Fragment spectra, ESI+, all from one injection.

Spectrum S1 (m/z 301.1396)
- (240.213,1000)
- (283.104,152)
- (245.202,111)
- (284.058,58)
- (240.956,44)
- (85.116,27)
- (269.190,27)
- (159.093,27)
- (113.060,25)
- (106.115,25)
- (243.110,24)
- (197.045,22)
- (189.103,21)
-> Tentative composition C16H22NaO4+. A better scan would help confirm this. It comes off at 10.1 min.

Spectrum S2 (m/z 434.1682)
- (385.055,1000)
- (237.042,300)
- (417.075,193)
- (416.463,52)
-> Tentative composition C22H26F2N3O2S+. A better scan would help confirm this. Much of the strong signal is not assigned to this ion. It comes off at 10.0 min.

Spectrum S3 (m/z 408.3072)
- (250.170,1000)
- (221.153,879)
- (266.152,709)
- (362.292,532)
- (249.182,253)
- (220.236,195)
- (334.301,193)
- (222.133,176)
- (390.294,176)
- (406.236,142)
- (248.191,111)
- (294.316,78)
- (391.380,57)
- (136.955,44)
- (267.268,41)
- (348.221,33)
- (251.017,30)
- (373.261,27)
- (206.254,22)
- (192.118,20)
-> Tentative composition C22H43NNaO4+. This ion alone may not settle the call. Much of the strong signal is not assigned to this ion. It comes off at 9.8 min.

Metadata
Source: Homo sapiens
Acquired on: LTQ Velos ETD
This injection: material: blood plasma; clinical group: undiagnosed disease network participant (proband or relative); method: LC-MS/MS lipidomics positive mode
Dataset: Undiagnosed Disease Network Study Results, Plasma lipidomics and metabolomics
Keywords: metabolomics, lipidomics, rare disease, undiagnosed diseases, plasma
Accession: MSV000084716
